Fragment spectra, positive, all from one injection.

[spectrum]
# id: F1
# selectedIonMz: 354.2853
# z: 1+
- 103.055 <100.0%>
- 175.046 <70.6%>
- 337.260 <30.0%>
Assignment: Losses from the precursor: NH3 to 337.260. Small ions: 103.055 C8H7+. Formula: undetermined. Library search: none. Retention time: 5156 s.

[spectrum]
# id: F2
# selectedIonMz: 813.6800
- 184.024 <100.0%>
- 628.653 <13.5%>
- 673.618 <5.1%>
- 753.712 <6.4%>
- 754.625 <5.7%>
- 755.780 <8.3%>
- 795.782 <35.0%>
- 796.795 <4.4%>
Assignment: Best ion formula, uncertain: C47H94N2O6P+. Retention time: 5267 s.

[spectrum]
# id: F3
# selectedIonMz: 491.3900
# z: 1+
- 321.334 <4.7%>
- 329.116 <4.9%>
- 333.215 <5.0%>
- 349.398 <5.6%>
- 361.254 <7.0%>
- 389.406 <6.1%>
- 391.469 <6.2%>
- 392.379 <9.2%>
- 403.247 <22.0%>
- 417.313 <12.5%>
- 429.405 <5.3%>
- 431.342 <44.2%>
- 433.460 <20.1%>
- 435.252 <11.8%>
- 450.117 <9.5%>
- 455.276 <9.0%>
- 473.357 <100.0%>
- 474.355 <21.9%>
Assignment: Best ion formula, uncertain: C30H52NO4+. What was isolated is the M+1 isotope of that ion. Retention time: 5276 s.

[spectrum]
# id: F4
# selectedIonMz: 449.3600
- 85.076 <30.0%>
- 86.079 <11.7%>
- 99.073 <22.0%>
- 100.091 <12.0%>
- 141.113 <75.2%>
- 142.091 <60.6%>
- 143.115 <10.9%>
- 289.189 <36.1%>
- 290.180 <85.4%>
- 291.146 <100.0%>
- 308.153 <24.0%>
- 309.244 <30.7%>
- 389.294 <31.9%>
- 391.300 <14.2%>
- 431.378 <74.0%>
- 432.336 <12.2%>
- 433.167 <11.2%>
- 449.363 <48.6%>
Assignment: Losses from the precursor: NH3 to 432.336. Small ions: 141.113 C6H13N4+, 85.076 C4H9N2+. Formula: undetermined. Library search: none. Retention time: 5298 s.

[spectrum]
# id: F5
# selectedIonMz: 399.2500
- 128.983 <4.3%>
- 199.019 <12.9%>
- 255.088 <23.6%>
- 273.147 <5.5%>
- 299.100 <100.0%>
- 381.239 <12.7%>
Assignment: The ion is C18H40O7P+. This scan alone may not settle the call. Some main peaks are unassigned, so the spectrum may be mixed. Retention time: 5355 s.

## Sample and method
Species: Mus musculus
Acquired on: LTQ Orbitrap Velos
Study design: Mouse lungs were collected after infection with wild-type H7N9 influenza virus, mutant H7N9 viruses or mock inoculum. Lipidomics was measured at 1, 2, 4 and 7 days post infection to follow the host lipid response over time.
Material: lung
Method: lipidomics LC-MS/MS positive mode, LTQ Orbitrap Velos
Time: 2 days
Project: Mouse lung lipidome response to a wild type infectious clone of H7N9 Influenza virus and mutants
Keywords: omics, lipidomics, H7N9
Repository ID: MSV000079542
